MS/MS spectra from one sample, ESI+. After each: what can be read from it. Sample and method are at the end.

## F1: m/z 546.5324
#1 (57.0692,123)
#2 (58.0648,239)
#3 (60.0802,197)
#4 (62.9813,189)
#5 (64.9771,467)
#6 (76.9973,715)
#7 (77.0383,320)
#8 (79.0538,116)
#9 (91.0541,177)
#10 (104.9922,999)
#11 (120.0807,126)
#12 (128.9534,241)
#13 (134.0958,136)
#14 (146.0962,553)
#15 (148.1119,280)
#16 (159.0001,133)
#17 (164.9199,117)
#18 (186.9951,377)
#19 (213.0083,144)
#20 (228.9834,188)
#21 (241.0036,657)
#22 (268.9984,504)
Low-mass fragments fit 148.1119 C10H14N+, 146.0962 C10H12N+, 120.0807 C8H10N+, 91.0541 C7H7+, 77.0383 C6H5+, 58.0648 C3H8N+. Often a marker: 91.0541 (benzyl or tropylium); isomers are possible. Formula: undetermined. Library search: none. Retention time: 21.6 min.

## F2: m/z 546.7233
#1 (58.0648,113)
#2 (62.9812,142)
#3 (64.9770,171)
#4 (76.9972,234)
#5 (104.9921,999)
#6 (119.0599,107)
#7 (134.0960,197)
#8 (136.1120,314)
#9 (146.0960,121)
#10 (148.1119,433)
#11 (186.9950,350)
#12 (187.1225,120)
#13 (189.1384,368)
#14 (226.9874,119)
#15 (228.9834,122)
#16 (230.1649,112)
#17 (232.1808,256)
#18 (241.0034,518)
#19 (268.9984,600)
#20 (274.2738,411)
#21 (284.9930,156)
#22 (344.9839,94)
Low-mass fragments fit 148.1119 C10H14N+, 136.1120 C9H14N+, 58.0648 C3H8N+. Formula: undetermined. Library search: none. Retention time: 21.6 min.

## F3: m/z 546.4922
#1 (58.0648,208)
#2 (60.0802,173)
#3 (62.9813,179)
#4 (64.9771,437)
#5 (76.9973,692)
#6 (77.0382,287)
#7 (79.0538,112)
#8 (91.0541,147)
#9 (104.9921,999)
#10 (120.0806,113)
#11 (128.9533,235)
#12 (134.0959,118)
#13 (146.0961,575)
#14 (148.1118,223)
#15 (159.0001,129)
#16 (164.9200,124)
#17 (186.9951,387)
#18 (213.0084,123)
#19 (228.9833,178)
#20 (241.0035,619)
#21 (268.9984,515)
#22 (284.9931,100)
Low-mass fragments fit 148.1118 C10H14N+, 146.0961 C10H12N+, 120.0806 C8H10N+, 91.0541 C7H7+, 79.0538 C6H7+, 77.0382 C6H5+, 58.0648 C3H8N+. Formula: undetermined. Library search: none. Retention time: 21.6 min.

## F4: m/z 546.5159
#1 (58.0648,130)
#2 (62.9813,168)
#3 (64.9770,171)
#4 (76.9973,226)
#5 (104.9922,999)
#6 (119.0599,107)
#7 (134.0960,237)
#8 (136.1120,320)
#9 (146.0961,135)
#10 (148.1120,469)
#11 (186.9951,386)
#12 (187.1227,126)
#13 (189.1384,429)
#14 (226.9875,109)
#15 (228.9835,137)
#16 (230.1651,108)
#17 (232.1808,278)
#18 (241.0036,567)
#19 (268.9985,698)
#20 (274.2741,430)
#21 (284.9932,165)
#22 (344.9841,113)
Low-mass fragments fit 148.1120 C10H14N+, 146.0961 C10H12N+, 136.1120 C9H14N+, 58.0648 C3H8N+. Formula: undetermined. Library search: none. Retention time: 21.7 min.

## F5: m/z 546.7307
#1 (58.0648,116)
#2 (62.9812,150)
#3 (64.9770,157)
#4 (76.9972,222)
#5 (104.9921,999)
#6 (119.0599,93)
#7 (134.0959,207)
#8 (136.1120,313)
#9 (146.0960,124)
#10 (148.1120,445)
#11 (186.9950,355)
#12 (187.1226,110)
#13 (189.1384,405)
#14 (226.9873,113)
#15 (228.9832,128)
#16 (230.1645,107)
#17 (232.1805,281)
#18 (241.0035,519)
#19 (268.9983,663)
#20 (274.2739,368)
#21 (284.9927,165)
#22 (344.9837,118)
Low-mass fragments fit 148.1120 C10H14N+, 136.1120 C9H14N+, 58.0648 C3H8N+. Formula: undetermined. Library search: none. Retention time: 21.7 min.

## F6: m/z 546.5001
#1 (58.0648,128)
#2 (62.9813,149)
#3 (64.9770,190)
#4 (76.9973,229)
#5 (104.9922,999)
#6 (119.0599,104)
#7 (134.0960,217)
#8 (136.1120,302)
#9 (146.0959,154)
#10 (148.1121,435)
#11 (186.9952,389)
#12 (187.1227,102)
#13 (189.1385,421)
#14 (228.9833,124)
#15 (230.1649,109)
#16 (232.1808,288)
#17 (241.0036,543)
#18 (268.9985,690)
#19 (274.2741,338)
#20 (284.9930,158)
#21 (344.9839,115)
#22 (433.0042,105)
Low-mass fragments fit 148.1121 C10H14N+, 136.1120 C9H14N+, 58.0648 C3H8N+. Formula: undetermined. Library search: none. Retention time: 21.7 min.

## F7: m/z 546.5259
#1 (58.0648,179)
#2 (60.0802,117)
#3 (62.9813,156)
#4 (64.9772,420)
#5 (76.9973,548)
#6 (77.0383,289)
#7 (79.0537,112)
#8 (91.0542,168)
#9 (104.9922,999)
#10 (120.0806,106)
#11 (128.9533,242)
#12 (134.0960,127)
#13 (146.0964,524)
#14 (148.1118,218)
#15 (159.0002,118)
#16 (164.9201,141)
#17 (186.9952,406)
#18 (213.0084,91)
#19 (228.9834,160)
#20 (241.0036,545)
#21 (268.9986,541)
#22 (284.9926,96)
Low-mass fragments fit 148.1118 C10H14N+, 146.0964 C10H12N+, 120.0806 C8H10N+, 91.0542 C7H7+, 77.0383 C6H5+, 58.0648 C3H8N+. Often a marker: 91.0542 (benzyl or tropylium); isomers are possible. Formula: undetermined. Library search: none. Retention time: 21.7 min.

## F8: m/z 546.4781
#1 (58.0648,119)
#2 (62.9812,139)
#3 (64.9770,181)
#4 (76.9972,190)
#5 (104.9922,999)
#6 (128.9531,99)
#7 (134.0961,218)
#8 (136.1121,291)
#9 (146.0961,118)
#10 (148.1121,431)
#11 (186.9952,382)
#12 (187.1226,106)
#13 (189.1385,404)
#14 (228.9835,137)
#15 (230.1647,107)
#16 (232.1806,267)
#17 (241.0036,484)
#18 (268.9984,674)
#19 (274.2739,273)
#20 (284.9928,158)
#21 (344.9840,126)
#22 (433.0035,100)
Low-mass fragments fit 148.1121 C10H14N+, 146.0961 C10H12N+, 136.1121 C9H14N+, 134.0961 C9H12N+, 58.0648 C3H8N+. Formula: undetermined. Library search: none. Retention time: 21.7 min.

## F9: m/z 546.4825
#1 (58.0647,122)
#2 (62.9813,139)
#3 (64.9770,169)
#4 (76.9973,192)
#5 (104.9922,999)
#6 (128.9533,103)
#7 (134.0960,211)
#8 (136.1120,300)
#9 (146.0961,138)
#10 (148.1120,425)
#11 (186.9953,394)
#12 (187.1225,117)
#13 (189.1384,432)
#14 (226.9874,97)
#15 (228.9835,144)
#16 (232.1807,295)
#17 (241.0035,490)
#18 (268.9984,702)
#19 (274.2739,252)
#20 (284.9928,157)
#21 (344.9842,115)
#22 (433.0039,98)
Low-mass fragments fit 148.1120 C10H14N+, 146.0961 C10H12N+, 136.1120 C9H14N+, 58.0647 C3H8N+. Formula: undetermined. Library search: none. Retention time: 21.7 min.

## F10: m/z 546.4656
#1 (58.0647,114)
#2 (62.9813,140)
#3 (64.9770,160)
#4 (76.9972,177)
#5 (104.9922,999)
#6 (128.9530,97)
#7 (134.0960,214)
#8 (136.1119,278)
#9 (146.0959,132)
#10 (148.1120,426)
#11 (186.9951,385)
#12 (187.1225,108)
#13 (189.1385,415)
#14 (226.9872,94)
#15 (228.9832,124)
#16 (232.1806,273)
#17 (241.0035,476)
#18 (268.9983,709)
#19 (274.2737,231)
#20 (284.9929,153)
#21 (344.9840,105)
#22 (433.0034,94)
Low-mass fragments fit 148.1120 C10H14N+, 136.1119 C9H14N+. Formula: undetermined. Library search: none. Retention time: 21.7 min.

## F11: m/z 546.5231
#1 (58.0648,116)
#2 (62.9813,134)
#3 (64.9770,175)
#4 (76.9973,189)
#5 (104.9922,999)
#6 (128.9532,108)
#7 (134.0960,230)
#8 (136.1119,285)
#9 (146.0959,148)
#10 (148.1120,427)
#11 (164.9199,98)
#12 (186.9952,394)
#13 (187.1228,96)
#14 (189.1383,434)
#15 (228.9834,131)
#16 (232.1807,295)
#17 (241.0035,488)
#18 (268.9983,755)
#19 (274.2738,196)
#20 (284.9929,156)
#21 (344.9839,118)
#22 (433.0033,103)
Low-mass fragments fit 148.1120 C10H14N+, 136.1119 C9H14N+, 58.0648 C3H8N+. Formula: undetermined. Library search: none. Retention time: 21.7 min.

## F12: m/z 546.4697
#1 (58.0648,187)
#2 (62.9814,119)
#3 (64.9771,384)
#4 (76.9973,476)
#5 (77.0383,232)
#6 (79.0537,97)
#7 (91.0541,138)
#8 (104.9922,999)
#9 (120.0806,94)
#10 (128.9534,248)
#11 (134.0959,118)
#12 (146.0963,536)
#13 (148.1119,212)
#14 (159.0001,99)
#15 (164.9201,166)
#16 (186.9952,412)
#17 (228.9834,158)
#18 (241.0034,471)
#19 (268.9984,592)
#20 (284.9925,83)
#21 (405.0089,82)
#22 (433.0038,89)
Low-mass fragments fit 148.1119 C10H14N+, 146.0963 C10H12N+, 120.0806 C8H10N+, 91.0541 C7H7+, 77.0383 C6H5+, 58.0648 C3H8N+. Formula: undetermined. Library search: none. Retention time: 21.7 min.

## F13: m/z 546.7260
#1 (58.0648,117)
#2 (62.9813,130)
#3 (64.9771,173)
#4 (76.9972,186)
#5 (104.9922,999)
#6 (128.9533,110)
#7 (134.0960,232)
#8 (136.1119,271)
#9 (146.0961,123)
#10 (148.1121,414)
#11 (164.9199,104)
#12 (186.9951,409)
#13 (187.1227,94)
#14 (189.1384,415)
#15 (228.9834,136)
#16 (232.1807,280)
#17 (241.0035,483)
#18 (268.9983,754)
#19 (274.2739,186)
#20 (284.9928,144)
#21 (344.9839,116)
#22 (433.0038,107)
Low-mass fragments fit 148.1121 C10H14N+, 146.0961 C10H12N+, 136.1119 C9H14N+, 58.0648 C3H8N+. Formula: undetermined. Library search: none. Retention time: 21.7 min.

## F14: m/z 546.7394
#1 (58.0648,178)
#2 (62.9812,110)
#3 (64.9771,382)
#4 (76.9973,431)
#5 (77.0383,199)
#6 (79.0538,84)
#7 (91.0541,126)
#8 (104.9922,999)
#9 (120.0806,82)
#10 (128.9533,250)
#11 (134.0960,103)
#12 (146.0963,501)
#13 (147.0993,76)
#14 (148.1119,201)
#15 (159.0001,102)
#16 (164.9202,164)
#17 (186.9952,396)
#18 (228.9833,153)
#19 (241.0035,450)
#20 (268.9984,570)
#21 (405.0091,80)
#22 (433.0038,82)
Low-mass fragments fit 148.1119 C10H14N+, 146.0963 C10H12N+, 120.0806 C8H10N+, 91.0541 C7H7+, 79.0538 C6H7+, 77.0383 C6H5+, 58.0648 C3H8N+. Formula: undetermined. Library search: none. Retention time: 21.7 min.

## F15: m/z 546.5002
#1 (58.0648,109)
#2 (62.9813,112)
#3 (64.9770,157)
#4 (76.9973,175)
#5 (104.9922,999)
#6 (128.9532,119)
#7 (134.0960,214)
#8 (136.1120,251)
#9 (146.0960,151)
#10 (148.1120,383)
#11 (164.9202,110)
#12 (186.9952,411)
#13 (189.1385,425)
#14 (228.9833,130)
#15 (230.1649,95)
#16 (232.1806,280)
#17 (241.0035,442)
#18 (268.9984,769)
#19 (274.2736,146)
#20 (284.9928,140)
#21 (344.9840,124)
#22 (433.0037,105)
Low-mass fragments fit 148.1120 C10H14N+, 136.1120 C9H14N+, 58.0648 C3H8N+. Formula: undetermined. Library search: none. Retention time: 21.8 min.

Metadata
Study organism: Water
Preparation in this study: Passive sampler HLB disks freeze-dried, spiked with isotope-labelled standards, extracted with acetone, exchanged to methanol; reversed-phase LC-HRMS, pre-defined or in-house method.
Material: drinking water passive sampler extract
Method: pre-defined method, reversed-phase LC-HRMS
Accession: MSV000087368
